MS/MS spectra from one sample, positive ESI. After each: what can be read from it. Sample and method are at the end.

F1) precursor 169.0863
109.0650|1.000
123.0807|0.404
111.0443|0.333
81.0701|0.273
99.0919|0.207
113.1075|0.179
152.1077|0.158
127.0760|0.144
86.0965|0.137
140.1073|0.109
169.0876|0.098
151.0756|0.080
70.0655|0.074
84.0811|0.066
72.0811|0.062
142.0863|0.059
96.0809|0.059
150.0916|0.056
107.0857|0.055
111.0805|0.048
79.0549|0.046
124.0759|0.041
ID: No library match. No formula scored well. Mass differences fit C2H2O to 127.0760, CH2O2 to 123.0807, C2H4O2 to 109.0650. Small ions: 127.0760 C7H11O2+, 123.0807 C8H11O+, 111.0443 C6H7O2+, 109.0650 C7H9O+, 107.0857 C8H11+, 99.0919 C5H11N2+, 96.0809 C6H10N+, 81.0701 C6H9+. Retention time: 2.1 min.

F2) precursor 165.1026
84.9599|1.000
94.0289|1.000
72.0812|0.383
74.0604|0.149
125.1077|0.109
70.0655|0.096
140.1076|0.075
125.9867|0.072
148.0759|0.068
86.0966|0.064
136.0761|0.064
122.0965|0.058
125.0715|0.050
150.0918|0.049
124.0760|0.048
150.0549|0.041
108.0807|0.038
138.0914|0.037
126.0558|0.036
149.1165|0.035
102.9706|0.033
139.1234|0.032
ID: Best ion formula, uncertain: C9H13N2O+. Retention time: 2.1 min.
Fragment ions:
  70.0655: C4H8N+ loss of C5H5NO
  72.0812: C4H10N+ loss of C5H3NO
  74.0604: C3H8NO+ loss of C6H5N
  94.0289: C5H4NO+ loss of C4H9N
  122.0965: C8H12N+ loss of HNCO
  124.0760: C7H10NO+ loss of C2H3N
  125.0715: C6H9N2O+ loss of C3H4
  136.0761: C8H10NO+ loss of CH3N
  148.0759: C9H10NO+ loss of NH3

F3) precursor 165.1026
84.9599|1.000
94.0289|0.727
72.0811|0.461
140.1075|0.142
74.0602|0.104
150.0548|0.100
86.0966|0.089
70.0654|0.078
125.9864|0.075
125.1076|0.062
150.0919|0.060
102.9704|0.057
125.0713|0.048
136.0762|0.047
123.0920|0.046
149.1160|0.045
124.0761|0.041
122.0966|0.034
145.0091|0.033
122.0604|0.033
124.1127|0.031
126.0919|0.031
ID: Best ion formula, uncertain: C9H13N2O+. Retention time: 2.1 min.
Fragment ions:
  70.0654: C4H8N+ loss of C5H5NO
  72.0811: C4H10N+ loss of C5H3NO
  74.0602: C3H8NO+ loss of C6H5N
  94.0289: C5H4NO+ loss of C4H9N
  123.0920: C7H11N2+ loss of C2H2O
  124.0761: C7H10NO+ loss of C2H3N
  125.0713: C6H9N2O+ loss of C3H4
  136.0762: C8H10NO+ loss of CH3N

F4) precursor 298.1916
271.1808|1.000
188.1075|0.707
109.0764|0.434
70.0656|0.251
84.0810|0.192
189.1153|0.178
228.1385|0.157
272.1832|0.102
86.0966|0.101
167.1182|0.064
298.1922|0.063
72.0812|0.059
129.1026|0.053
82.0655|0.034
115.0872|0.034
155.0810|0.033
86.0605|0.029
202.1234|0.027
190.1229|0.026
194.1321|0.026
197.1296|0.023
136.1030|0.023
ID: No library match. Candidate ion formulas, none certain: C18H24N3O+ 0.74. Top candidate: [M+H]+ of C18H23N3O. Under C18H24N3O+: fragments: 271.1808 C17H23N2O+, 228.1385 C15H18NO+, 188.1075 C12H14NO+, 167.1182 C9H15N2O+, 129.1026 C6H13N2O+, 109.0764 C6H9N2+, 86.0966 C5H12N+, 84.0810 C5H10N+, 72.0812 C4H10N+, 70.0656 C4H8N+. Mass differences fit HCN to 271.1808. Retention time: 2.1 min.

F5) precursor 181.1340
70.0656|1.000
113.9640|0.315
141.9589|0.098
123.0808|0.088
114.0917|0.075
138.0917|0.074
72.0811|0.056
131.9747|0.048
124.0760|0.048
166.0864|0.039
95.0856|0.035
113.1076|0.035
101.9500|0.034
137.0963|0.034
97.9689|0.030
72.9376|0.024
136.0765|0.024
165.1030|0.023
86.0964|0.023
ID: Best ion formula, uncertain: C10H17N2O+. Retention time: 2.1 min.
Fragment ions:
  70.0656: C4H8N+
  72.0811: C4H10N+
  114.0917: C6H12NO+ loss of C4H5N
  123.0808: C8H11O+ loss of C2H6N2
  124.0760: C7H10NO+ loss of C3H7N
  138.0917: C8H12NO+ loss of C2H5N

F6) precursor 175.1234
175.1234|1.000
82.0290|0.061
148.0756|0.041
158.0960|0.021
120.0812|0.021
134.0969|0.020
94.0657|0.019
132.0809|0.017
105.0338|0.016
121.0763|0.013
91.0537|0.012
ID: Best ion formula, uncertain: C11H15N2+. A better scan would help confirm this. Retention time: 2.1 min.
Fragment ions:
  91.0537: C7H7+ loss of C4H8N2
  94.0657: C6H8N+ loss of C5H7N
  120.0812: C8H10N+ loss of C3H5N
  121.0763: C7H9N2+ loss of C4H6
  132.0809: C9H10N+ loss of C2H5N
  134.0969: C9H12N+ loss of C2H3N
  158.0960: C11H12N+ loss of NH3
  175.1234: C11H15N2+ precursor

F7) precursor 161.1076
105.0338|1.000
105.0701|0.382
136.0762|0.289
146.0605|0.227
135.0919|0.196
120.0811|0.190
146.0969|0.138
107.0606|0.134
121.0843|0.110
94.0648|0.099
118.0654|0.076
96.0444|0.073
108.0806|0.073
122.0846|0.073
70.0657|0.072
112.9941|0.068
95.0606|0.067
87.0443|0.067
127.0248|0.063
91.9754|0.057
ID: Best ion formula, uncertain: C10H13N2+. Some main peaks are unassigned, so the spectrum may be mixed. Retention time: 2.2 min.

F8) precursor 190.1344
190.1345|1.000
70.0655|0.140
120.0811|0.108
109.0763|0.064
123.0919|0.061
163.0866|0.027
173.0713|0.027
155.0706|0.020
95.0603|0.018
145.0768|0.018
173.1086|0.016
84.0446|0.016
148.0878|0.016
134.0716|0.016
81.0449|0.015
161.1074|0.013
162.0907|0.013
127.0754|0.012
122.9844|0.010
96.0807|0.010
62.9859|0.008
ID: Best ion formula, uncertain: C11H16N3+. Retention time: 2.2 min.
Fragment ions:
  70.0655: C4H8N+
  81.0449: C4H5N2+
  95.0603: C5H7N2+ loss of C6H9N
  96.0807: C6H10N+ loss of C5H6N2
  109.0763: C6H9N2+ loss of C5H7N
  120.0811: C8H10N+ loss of C3H6N2
  123.0919: C7H11N2+ loss of C4H5N
  134.0716: C7H8N3+ loss of C4H8
  145.0768: C9H9N2+ loss of C2H7N
  148.0878: C8H10N3+ loss of C3H6
  161.1074: C10H13N2+ loss of CH3N
  173.1086: C11H13N2+ loss of NH3
  190.1345: C11H16N3+ precursor

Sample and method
Sample origin: Homo sapiens
MS platform: Q Exactive
Method: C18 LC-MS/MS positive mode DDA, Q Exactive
Treatment: hydrogen peroxide bleaching
Material: tooth crown (enamel and dentin)
Project: phase 3 300 human teeth samples
Accession: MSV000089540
